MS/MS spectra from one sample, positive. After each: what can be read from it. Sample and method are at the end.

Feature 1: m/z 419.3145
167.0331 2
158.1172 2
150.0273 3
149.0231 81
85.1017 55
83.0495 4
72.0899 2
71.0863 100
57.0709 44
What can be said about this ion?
Low-mass fragments fit 85.1017 C6H13+, 71.0863 C5H11+. Retention time: 835 s. Energy setting: 30.

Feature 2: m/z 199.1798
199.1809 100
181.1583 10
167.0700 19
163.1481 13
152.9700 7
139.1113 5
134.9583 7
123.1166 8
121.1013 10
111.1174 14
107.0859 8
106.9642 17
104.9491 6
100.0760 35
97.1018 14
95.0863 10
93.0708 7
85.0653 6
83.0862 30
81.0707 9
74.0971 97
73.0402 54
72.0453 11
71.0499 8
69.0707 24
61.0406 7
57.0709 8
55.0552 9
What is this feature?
C11H23N2O+; most likely C11H22N2O as [M+H]+. No structure assigned. Confidence 0.89. Retention time: 836 s. Energy setting: 30.
Candidates for C11H22N2O [M+H]+, with the chance of each: 3-cyclohexyl-1,1-diethylurea, CCN(CC)C(=O)NC1CCCCC1, p=10%; not listed, p=90%
Annotated peaks: 55.0552 = C4H7+ loss of C7H16N2O; 57.0709 = C4H9+ loss of C7H14N2O; 69.0707 = C5H9+ loss of C6H14N2O; 71.0499 = C4H7O+ loss of C7H16N2; 72.0453 = C3H6NO+ loss of C8H17N; 73.0402 = C2H5N2O+ loss of C9H18; 74.0971 = C4H12N+ loss of C7H11NO; 81.0707 = C6H9+ loss of C5H14N2O; 83.0862 = C6H11+ loss of C5H12N2O; 85.0653 = C5H9O+ loss of C6H14N2; 93.0708 = C7H9+ loss of C4H14N2O; 95.0863 = C7H11+ loss of C4H12N2O; 97.1018 = C7H13+ loss of C4H10N2O; 100.0760 = C5H10NO+ loss of C6H13N; 107.0859 = C8H11+ loss of C3H12N2O; 111.1174 = C8H15+ loss of C3H8N2O; 121.1013 = C9H13+ loss of C2H10N2O; 123.1166 = C9H15+ loss of C2H8N2O; 139.1113 = C9H15O+ loss of C2H8N2; 199.1809 = C11H23N2O+ (precursor)

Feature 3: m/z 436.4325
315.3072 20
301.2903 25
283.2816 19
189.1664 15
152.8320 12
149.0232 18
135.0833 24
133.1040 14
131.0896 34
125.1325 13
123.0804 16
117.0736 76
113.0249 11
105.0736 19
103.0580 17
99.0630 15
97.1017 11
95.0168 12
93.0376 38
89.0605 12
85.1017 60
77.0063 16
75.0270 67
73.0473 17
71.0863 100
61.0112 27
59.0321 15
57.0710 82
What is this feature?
Low-mass fragments fit 125.1325 C9H17+, 97.1017 C7H13+, 89.0605 C4H9O2+, 85.1017 C6H13+, 71.0863 C5H11+. Retention time: 836 s. Energy setting: 30.

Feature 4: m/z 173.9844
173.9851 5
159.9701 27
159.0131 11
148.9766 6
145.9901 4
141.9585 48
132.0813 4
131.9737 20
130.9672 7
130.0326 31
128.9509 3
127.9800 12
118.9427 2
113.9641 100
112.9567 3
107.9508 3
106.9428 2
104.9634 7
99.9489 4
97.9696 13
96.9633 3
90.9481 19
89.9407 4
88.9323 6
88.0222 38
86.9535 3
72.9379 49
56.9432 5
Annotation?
Reads as inorganic or metal-containing ion. Confidence 0.80. Retention time: 836 s. Energy setting: 30.

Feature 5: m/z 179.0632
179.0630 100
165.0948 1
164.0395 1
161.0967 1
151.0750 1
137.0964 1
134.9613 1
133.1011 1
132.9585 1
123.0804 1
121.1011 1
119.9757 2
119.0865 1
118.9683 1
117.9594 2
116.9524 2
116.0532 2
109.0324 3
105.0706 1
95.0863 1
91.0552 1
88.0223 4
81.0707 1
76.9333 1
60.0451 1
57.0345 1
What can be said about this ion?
Low-mass fragments fit 119.0865 C9H11+, 105.0706 C8H9+, 91.0552 C7H7+. Retention time: 836 s. Energy setting: 30.

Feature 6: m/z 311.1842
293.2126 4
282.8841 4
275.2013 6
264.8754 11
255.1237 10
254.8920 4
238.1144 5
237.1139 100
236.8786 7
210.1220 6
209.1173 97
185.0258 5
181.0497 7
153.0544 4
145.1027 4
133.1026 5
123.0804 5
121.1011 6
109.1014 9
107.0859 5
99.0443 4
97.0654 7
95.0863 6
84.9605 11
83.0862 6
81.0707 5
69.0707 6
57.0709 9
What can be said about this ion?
C17H27O5+; most likely C17H26O5 as [M+H]+. No structure assigned. A better scan would help confirm this. Confidence 0.82. Retention time: 837 s. Energy setting: 30.
Annotated peaks: 57.0709 = C4H9+; 69.0707 = C5H9+; 81.0707 = C6H9+; 83.0862 = C6H11+; 95.0863 = C7H11+; 97.0654 = C6H9O+; 107.0859 = C8H11+; 109.1014 = C8H13+; 121.1011 = C9H13+ loss of C8H14O5; 123.0804 = C8H11O+ loss of C9H16O4; 133.1026 = C10H13+ loss of C7H14O5; 181.0497 = C9H9O4+ loss of C8H18O; 209.1173 = C12H17O3+ loss of C5H10O2; 237.1139 = C13H17O4+ loss of C4H10O; 255.1237 = C13H19O5+ loss of C4H8

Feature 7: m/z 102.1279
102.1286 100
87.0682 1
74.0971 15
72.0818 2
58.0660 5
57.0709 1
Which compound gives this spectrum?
[M+H]+ of C6H15N, probably Triethylamine, CCN(CC)CC. Confidence 0.78. Retention time: 837 s. Energy setting: 30.
Candidates for C6H15N [M+H]+, with the chance of each: Triethylamine, CCN(CC)CC, p=78%; not listed, p=22%
Annotated peaks: 57.0709 = C4H9+ loss of C2H7N; 58.0660 = C3H8N+ loss of C3H8; 72.0818 = C4H10N+ loss of C2H6; 74.0971 = C4H12N+ loss of C2H4; 102.1286 = C6H16N+ (precursor)

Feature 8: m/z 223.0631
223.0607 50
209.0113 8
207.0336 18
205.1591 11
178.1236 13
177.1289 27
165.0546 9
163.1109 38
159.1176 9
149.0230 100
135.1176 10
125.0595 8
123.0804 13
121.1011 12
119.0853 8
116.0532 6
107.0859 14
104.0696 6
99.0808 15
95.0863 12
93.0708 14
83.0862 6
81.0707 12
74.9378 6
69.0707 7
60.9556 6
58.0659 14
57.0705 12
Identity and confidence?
Likely calcium adduct ion: CaC5H16N4OCl+. Confidence 0.59. Retention time: 837 s. Energy setting: 30.

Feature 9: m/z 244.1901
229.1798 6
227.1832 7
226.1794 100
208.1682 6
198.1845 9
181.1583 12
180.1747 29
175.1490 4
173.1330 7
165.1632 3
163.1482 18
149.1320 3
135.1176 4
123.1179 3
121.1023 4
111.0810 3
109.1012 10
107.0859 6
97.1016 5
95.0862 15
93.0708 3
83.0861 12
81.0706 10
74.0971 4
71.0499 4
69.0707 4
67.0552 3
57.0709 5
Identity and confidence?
C13H26NO3+; most likely C13H25NO3 as [M+H]+. No structure assigned. Retention time: 838 s. Energy setting: 30.

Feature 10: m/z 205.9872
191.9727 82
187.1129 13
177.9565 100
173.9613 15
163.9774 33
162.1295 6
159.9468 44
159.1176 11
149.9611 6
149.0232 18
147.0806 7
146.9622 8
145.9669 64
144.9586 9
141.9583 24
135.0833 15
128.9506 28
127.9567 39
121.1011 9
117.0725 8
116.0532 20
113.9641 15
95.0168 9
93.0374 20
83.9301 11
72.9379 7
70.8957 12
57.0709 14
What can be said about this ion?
Reads as inorganic or metal-containing ion. Confidence 0.80. Retention time: 839 s. Energy setting: 30.

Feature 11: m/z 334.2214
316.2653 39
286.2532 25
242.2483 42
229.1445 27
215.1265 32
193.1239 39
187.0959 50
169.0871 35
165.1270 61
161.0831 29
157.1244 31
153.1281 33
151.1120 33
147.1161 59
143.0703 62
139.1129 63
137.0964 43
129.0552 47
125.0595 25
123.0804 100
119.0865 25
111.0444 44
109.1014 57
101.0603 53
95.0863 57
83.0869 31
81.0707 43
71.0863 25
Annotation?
Best ion formula, uncertain: C16H32NO6+. Confidence 0.81. Retention time: 839 s. Energy setting: 30.
Annotated peaks: 71.0863 = C5H11+; 81.0707 = C6H9+; 95.0863 = C7H11+; 101.0603 = C5H9O2+; 109.1014 = C8H13+; 111.0444 = C6H7O2+; 119.0865 = C9H11+; 123.0804 = C8H11O+; 125.0595 = C7H9O2+; 129.0552 = C6H9O3+; 137.0964 = C9H13O+ loss of C7H19NO5; 139.1129 = C9H15O+ loss of C7H17NO5; 143.0703 = C7H11O3+ loss of C9H21NO3; 151.1120 = C10H15O+ loss of C6H17NO5; 153.1281 = C10H17O+ loss of C6H15NO5; 161.0831 = C10H11NO+•; 165.1270 = C11H17O+ loss of C5H15NO5; 169.0871 = C9H13O3+ loss of C7H19NO3; 229.1445 = C12H21O4+ loss of C4H11NO2

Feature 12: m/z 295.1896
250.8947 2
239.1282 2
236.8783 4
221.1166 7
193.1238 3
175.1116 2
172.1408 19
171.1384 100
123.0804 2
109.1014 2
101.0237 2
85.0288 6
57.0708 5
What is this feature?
C17H27O4+; most likely C17H26O4 as [M+H]+. No structure assigned. Confidence 0.85. Retention time: 839 s. Energy setting: 30.
Annotated peaks: 57.0708 = C4H9+; 85.0288 = C4H5O2+; 171.1384 = C10H19O2+ loss of C7H8O2

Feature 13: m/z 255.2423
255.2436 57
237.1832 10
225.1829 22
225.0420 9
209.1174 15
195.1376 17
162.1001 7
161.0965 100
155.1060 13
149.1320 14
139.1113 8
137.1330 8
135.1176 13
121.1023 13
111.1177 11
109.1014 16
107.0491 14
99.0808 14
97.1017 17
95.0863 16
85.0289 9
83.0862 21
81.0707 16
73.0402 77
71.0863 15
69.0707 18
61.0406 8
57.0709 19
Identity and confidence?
Best ion formula, uncertain: C15H31N2O+. The call may need more than this one scan. Confidence 0.70. Retention time: 840 s. Energy setting: 30.
Annotated peaks: 57.0709 = C4H9+ loss of C11H22N2O; 69.0707 = C5H9+ loss of C10H22N2O; 71.0863 = C5H11+ loss of C10H20N2O; 73.0402 = C2H5N2O+ loss of C13H26; 81.0707 = C6H9+ loss of C9H22N2O; 83.0862 = C6H11+ loss of C9H20N2O; 95.0863 = C7H11+ loss of C8H20N2O; 97.1017 = C7H13+ loss of C8H18N2O; 99.0808 = C6H11O+ loss of C9H20N2; 107.0491 = C7H7O+ loss of C8H24N2; 109.1014 = C8H13+ loss of C7H18N2O; 111.1177 = C8H15+ loss of C7H16N2O; 121.1023 = C9H13+ loss of C6H18N2O; 135.1176 = C10H15+ loss of C5H16N2O; 137.1330 = C10H17+ loss of C5H14N2O; 139.1113 = C9H15O+ loss of C6H16N2; 255.2436 = C15H31N2O+ (precursor)

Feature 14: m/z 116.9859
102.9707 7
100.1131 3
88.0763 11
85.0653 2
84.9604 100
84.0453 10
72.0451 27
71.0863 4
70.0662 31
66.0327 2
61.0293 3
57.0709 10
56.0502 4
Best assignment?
Losses from the precursor: CH4O to 84.9604. Retention time: 840 s. Energy setting: 30.

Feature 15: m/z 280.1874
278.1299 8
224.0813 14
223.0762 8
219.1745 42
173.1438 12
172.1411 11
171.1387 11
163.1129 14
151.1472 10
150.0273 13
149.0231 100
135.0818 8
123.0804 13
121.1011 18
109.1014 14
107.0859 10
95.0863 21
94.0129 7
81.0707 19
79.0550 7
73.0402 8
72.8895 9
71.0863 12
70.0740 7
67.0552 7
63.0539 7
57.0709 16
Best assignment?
Composition C14H27NNaO3+; not identified further. This ion alone may not settle the call. Retention time: 840 s. Energy setting: 30.

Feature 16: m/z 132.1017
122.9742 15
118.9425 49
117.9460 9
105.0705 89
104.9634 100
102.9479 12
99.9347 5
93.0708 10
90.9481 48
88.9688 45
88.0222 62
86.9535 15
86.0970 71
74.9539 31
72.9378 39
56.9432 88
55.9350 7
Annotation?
Composition C6H14NO2+; not identified further. Much of the strong signal is not assigned to this ion. Retention time: 841 s. Energy setting: 30.

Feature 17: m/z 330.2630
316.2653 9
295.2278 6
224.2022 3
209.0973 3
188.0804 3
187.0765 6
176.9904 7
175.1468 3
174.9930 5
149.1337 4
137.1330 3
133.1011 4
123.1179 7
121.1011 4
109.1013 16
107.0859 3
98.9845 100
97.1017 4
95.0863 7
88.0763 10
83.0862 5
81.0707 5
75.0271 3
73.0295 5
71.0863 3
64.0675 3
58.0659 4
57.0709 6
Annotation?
C18H36NO4+; most likely C18H32O4 as [M+NH4]+. No structure assigned. Much of the strong signal is not assigned to this ion. Retention time: 843 s. Energy setting: 30.

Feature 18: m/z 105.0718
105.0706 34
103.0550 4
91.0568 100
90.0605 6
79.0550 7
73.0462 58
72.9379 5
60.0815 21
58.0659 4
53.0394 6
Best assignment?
Losses from the precursor: CH4O to 73.0462. Low-mass fragments fit 79.0550 C6H7+. Retention time: 844 s. Energy setting: 30.

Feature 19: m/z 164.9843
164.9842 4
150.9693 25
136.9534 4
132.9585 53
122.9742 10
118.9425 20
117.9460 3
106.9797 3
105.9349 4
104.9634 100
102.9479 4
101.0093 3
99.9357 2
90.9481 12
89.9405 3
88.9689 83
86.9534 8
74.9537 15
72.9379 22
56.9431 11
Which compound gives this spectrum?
Reads as inorganic or metal-containing ion. Confidence 0.80. Retention time: 844 s. Energy setting: 30.

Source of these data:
Organism or sample type: Homo sapiens
Instrument: Agilent 6545 QTOF
Material: breast cancer cells
Strain: MDA-MB-231
Genotype: KDM2B knockdown (shKDM2B)
Extract: 80% methanol
Sample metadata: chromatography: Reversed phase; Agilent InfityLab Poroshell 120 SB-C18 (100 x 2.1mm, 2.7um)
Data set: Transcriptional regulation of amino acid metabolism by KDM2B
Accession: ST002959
